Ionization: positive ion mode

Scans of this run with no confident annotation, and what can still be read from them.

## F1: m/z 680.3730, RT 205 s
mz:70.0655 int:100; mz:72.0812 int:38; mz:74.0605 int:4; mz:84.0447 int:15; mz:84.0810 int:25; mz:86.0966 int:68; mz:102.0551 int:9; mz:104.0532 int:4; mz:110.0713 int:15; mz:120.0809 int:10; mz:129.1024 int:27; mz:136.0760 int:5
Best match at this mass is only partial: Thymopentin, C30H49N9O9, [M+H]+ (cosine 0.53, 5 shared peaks). No formula scored well. By mass alone: 129.1024 C6H13N2O+, 120.0809 C8H10N+, 110.0713 C5H8N3+, 102.0551 C4H8NO2+, 86.0966 C5H12N+, 84.0810 C5H10N+, 84.0447 C4H6NO+, 72.0812 C4H10N+, 70.0655 C4H8N+. Commonly read as 110.0713 (histidine immonium), 86.0966 (leucine or isoleucine immonium), 84.0810 (lysine or pipecolate immonium), though other structures fit.

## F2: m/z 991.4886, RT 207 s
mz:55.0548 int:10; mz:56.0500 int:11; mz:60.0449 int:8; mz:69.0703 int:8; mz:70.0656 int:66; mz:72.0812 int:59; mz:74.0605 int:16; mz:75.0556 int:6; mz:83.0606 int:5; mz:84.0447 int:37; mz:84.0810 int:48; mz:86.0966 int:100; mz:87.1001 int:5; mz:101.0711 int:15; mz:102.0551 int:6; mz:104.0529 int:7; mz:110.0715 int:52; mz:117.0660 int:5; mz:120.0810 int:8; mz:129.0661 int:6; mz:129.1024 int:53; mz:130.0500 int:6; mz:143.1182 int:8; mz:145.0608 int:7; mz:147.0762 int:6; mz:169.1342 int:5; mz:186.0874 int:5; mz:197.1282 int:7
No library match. No formula scored well. By mass alone: 147.0762 C5H11N2O3+, 145.0608 C5H9N2O3+, 143.1182 C7H15N2O+, 130.0500 C5H8NO3+, 129.1024 C6H13N2O+, 129.0661 C5H9N2O2+, 120.0810 C8H10N+, 110.0715 C5H8N3+, 102.0551 C4H8NO2+, 101.0711 C4H9N2O+, 86.0966 C5H12N+, 84.0810 C5H10N+, 84.0447 C4H6NO+, 83.0606 C4H7N2+, 75.0556 C2H7N2O+, 74.0605 C3H8NO+, 72.0812 C4H10N+, 70.0656 C4H8N+, 69.0703 C5H9+, 60.0449 C2H6NO+, 56.0500 C3H6N+, 55.0548 C4H7+. Commonly read as 110.0715 (histidine immonium), 86.0966 (leucine or isoleucine immonium), 84.0810 (lysine or pipecolate immonium), though other structures fit.

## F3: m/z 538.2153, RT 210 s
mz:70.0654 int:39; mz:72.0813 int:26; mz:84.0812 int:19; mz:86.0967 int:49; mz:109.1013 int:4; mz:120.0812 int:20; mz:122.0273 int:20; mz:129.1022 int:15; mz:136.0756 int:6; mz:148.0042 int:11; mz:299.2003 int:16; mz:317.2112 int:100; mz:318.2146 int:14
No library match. No formula scored well. By mass alone: 136.0756 C8H10NO+, 129.1022 C6H13N2O+, 120.0812 C8H10N+, 86.0967 C5H12N+, 84.0812 C5H10N+, 72.0813 C4H10N+, 70.0654 C4H8N+. Commonly read as 120.0812 (phenylalanine immonium), 86.0967 (leucine or isoleucine immonium), 84.0812 (lysine or pipecolate immonium), though other structures fit.

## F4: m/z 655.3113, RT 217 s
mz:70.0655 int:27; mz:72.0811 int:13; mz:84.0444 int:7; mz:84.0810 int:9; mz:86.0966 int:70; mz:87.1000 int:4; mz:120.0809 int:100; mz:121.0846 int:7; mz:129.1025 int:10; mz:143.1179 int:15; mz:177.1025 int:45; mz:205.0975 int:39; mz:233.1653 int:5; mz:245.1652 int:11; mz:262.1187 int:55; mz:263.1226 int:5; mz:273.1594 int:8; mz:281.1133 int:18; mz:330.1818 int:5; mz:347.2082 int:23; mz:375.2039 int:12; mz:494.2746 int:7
[M+H]+ of C32H42N6O9; a weak lead is CC(C)CC(NC(=O)CNC(=O)C(Cc1ccccc1)NC(=O)CN)C(=O)NC(Cc1ccccc1)C(=O)NC(CC(=O)O)C(=O)O or something close to it. Likely class: Polypeptides.
Peaks: 70.0655 C4H8N+; 72.0811 C4H10N+; 84.0444 C4H6NO+; 84.0810 C5H10N+; 86.0966 C5H12N+; 120.0809 C8H10N+; 129.1025 C6H13N2O+; 143.1179 C7H15N2O+; 177.1025 C10H13N2O+; 205.0975 C11H13N2O2+; 233.1653 C14H21N2O+; 245.1652 C15H21N2O+; 262.1187 C13H16N3O3+; 273.1594 C16H21N2O2+; 281.1133 C13H17N2O5+; 330.1818 C18H24N3O3+; 375.2039 C19H27N4O4+
Chance of each structure for C32H42N6O9 [M+H]+: CC(C)CC(NC(=O)CNC(=O)C(Cc1ccccc1)NC(=O)CN)C(=O)NC(Cc1ccccc1)C(=O)NC(CC(=O)O)C(=O)O, p=0.35; CCC(C)C(NC(=O)CNC(=O)C(Cc1ccccc1)NC(=O)CN)C(=O)NC(Cc1ccccc1)C(=O)NC(CC(=O)O)C(=O)O (in silico), p=0.03; not listed, p=0.62

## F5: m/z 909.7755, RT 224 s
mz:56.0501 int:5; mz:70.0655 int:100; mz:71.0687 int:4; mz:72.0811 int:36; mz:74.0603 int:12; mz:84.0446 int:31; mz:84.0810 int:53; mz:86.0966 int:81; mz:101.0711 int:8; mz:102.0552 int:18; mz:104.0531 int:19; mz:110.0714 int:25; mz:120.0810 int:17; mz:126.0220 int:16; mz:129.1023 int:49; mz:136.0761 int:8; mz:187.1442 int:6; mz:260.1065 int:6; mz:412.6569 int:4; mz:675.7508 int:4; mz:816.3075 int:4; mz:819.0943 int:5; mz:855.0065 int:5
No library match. No formula scored well. By mass alone: 136.0761 C8H10NO+, 129.1023 C6H13N2O+, 120.0810 C8H10N+, 110.0714 C5H8N3+, 102.0552 C4H8NO2+, 101.0711 C4H9N2O+, 86.0966 C5H12N+, 84.0810 C5H10N+, 84.0446 C4H6NO+, 74.0603 C3H8NO+, 72.0811 C4H10N+, 70.0655 C4H8N+, 56.0501 C3H6N+. Commonly read as 120.0810 (phenylalanine immonium), 110.0714 (histidine immonium), 86.0966 (leucine or isoleucine immonium), though other structures fit.

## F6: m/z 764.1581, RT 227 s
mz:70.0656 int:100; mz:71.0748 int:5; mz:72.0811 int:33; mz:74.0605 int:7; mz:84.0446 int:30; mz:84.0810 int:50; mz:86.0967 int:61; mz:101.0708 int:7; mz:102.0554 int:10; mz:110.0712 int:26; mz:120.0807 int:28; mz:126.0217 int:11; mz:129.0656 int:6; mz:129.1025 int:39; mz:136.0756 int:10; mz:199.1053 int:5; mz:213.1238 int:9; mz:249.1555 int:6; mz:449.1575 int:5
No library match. No formula scored well. By mass alone: 136.0756 C8H10NO+, 129.1025 C6H13N2O+, 129.0656 C5H9N2O2+, 120.0807 C8H10N+, 110.0712 C5H8N3+, 102.0554 C4H8NO2+, 101.0708 C4H9N2O+, 86.0967 C5H12N+, 84.0810 C5H10N+, 84.0446 C4H6NO+, 74.0605 C3H8NO+, 72.0811 C4H10N+, 70.0656 C4H8N+. Commonly read as 120.0807 (phenylalanine immonium), 110.0712 (histidine immonium), 86.0967 (leucine or isoleucine immonium), though other structures fit.

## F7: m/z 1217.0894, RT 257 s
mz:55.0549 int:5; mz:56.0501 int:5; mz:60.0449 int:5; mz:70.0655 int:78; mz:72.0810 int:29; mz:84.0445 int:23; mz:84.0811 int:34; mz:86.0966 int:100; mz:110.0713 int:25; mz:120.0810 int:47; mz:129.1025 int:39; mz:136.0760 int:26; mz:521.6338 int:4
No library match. No formula scored well. By mass alone: 136.0760 C8H10NO+, 129.1025 C6H13N2O+, 120.0810 C8H10N+, 110.0713 C5H8N3+, 86.0966 C5H12N+, 84.0811 C5H10N+, 84.0445 C4H6NO+, 72.0810 C4H10N+, 70.0655 C4H8N+. Commonly read as 136.0760 (tyrosine immonium), 120.0810 (phenylalanine immonium), 110.0713 (histidine immonium), though other structures fit.

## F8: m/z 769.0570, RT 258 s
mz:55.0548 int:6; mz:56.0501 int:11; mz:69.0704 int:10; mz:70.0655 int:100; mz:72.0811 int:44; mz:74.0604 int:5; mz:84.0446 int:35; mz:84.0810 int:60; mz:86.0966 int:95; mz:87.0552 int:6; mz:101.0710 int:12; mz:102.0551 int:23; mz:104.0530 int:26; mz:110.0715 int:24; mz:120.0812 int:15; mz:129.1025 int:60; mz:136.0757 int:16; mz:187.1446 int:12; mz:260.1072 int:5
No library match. No formula scored well. By mass alone: 136.0757 C8H10NO+, 129.1025 C6H13N2O+, 120.0812 C8H10N+, 110.0715 C5H8N3+, 102.0551 C4H8NO2+, 101.0710 C4H9N2O+, 87.0552 C3H7N2O+, 86.0966 C5H12N+, 84.0810 C5H10N+, 84.0446 C4H6NO+, 72.0811 C4H10N+, 70.0655 C4H8N+, 69.0704 C5H9+, 56.0501 C3H6N+, 55.0548 C4H7+. Commonly read as 136.0757 (tyrosine immonium), 120.0812 (phenylalanine immonium), 110.0715 (histidine immonium), though other structures fit.

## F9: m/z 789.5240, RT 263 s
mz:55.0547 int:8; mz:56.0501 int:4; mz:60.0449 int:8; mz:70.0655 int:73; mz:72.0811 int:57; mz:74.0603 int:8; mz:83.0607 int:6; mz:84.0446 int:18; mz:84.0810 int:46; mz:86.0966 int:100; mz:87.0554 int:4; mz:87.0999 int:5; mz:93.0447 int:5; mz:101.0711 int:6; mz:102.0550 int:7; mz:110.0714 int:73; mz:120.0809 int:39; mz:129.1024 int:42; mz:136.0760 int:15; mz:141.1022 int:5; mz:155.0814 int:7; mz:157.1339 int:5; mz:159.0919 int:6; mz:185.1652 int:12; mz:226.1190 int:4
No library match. No formula scored well. By mass alone: 159.0919 C10H11N2+, 136.0760 C8H10NO+, 129.1024 C6H13N2O+, 120.0809 C8H10N+, 110.0714 C5H8N3+, 102.0550 C4H8NO2+, 101.0711 C4H9N2O+, 86.0966 C5H12N+, 84.0810 C5H10N+, 84.0446 C4H6NO+, 83.0607 C4H7N2+, 74.0603 C3H8NO+, 72.0811 C4H10N+, 70.0655 C4H8N+, 60.0449 C2H6NO+, 55.0547 C4H7+. Commonly read as 120.0809 (phenylalanine immonium), 110.0714 (histidine immonium), 86.0966 (leucine or isoleucine immonium), though other structures fit.

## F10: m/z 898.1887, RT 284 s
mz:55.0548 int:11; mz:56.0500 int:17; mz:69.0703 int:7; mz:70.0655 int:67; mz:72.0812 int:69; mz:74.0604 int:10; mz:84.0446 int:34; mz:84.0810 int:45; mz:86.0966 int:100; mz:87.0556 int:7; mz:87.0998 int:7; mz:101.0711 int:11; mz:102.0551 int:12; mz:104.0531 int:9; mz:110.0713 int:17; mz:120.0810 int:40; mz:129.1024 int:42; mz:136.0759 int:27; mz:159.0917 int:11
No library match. No formula scored well. By mass alone: 159.0917 C10H11N2+, 136.0759 C8H10NO+, 129.1024 C6H13N2O+, 120.0810 C8H10N+, 110.0713 C5H8N3+, 102.0551 C4H8NO2+, 101.0711 C4H9N2O+, 87.0556 C3H7N2O+, 86.0966 C5H12N+, 84.0810 C5H10N+, 84.0446 C4H6NO+, 74.0604 C3H8NO+, 72.0812 C4H10N+, 70.0655 C4H8N+, 69.0703 C5H9+, 56.0500 C3H6N+, 55.0548 C4H7+. Commonly read as 136.0759 (tyrosine immonium), 120.0810 (phenylalanine immonium), 110.0713 (histidine immonium), though other structures fit.

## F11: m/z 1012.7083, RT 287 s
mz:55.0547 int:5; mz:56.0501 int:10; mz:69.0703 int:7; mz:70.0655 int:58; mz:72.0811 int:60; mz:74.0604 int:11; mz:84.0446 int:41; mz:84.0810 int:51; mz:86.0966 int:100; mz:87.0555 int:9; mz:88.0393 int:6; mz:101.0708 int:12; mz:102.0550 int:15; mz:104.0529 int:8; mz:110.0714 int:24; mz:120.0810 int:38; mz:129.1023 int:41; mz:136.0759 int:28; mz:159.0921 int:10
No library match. No formula scored well. By mass alone: 159.0921 C10H11N2+, 136.0759 C8H10NO+, 129.1023 C6H13N2O+, 120.0810 C8H10N+, 110.0714 C5H8N3+, 102.0550 C4H8NO2+, 101.0708 C4H9N2O+, 88.0393 C3H6NO2+, 87.0555 C3H7N2O+, 86.0966 C5H12N+, 84.0810 C5H10N+, 84.0446 C4H6NO+, 74.0604 C3H8NO+, 72.0811 C4H10N+, 70.0655 C4H8N+, 69.0703 C5H9+, 56.0501 C3H6N+, 55.0547 C4H7+. Commonly read as 136.0759 (tyrosine immonium), 120.0810 (phenylalanine immonium), 110.0714 (histidine immonium), though other structures fit.

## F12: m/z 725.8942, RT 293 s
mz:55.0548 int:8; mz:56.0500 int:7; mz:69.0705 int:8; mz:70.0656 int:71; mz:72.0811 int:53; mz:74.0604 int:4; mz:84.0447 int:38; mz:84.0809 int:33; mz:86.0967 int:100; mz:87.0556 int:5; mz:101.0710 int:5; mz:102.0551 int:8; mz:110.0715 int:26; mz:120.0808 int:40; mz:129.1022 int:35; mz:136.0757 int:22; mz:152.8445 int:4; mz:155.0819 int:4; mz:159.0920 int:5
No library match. No formula scored well. By mass alone: 159.0920 C10H11N2+, 136.0757 C8H10NO+, 129.1022 C6H13N2O+, 120.0808 C8H10N+, 110.0715 C5H8N3+, 102.0551 C4H8NO2+, 86.0967 C5H12N+, 84.0809 C5H10N+, 84.0447 C4H6NO+, 72.0811 C4H10N+, 70.0656 C4H8N+, 69.0705 C5H9+, 56.0500 C3H6N+, 55.0548 C4H7+. Commonly read as 136.0757 (tyrosine immonium), 120.0808 (phenylalanine immonium), 110.0715 (histidine immonium), though other structures fit.

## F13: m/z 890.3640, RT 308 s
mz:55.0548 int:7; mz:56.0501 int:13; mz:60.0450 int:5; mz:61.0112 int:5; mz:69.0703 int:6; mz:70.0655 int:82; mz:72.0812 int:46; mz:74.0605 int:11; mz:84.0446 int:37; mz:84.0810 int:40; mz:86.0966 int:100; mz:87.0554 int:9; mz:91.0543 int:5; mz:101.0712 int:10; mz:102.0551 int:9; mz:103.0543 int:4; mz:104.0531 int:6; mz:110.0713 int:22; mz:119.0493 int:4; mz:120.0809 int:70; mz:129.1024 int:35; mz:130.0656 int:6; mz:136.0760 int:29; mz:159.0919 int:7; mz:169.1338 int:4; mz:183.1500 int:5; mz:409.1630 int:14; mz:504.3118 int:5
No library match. No formula scored well. By mass alone: 159.0919 C10H11N2+, 136.0760 C8H10NO+, 130.0656 C9H8N+, 129.1024 C6H13N2O+, 120.0809 C8H10N+, 110.0713 C5H8N3+, 102.0551 C4H8NO2+, 101.0712 C4H9N2O+, 91.0543 C7H7+, 87.0554 C3H7N2O+, 86.0966 C5H12N+, 84.0810 C5H10N+, 84.0446 C4H6NO+, 74.0605 C3H8NO+, 72.0812 C4H10N+, 70.0655 C4H8N+, 69.0703 C5H9+, 56.0501 C3H6N+, 55.0548 C4H7+. Commonly read as 136.0760 (tyrosine immonium), 120.0809 (phenylalanine immonium), 110.0713 (histidine immonium), though other structures fit.

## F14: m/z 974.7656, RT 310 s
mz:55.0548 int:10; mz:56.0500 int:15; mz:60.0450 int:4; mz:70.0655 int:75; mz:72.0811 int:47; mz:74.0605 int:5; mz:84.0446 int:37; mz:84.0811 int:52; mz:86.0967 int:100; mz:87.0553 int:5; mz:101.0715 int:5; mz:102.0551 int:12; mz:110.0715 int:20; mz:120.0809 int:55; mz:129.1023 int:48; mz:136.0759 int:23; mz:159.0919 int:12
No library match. No formula scored well. By mass alone: 159.0919 C10H11N2+, 136.0759 C8H10NO+, 129.1023 C6H13N2O+, 120.0809 C8H10N+, 110.0715 C5H8N3+, 102.0551 C4H8NO2+, 86.0967 C5H12N+, 84.0811 C5H10N+, 84.0446 C4H6NO+, 72.0811 C4H10N+, 70.0655 C4H8N+, 56.0500 C3H6N+, 55.0548 C4H7+. Commonly read as 136.0759 (tyrosine immonium), 120.0809 (phenylalanine immonium), 110.0715 (histidine immonium), though other structures fit.

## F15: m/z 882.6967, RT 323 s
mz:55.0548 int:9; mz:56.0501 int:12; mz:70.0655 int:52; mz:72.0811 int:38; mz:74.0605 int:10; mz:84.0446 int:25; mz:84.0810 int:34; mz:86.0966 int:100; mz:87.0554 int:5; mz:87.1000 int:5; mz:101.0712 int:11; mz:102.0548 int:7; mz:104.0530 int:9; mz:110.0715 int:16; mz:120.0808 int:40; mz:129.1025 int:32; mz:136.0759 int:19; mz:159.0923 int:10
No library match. No formula scored well. By mass alone: 159.0923 C10H11N2+, 136.0759 C8H10NO+, 129.1025 C6H13N2O+, 120.0808 C8H10N+, 110.0715 C5H8N3+, 102.0548 C4H8NO2+, 101.0712 C4H9N2O+, 86.0966 C5H12N+, 84.0810 C5H10N+, 84.0446 C4H6NO+, 74.0605 C3H8NO+, 72.0811 C4H10N+, 70.0655 C4H8N+, 56.0501 C3H6N+, 55.0548 C4H7+. Commonly read as 136.0759 (tyrosine immonium), 120.0808 (phenylalanine immonium), 110.0715 (histidine immonium), though other structures fit.
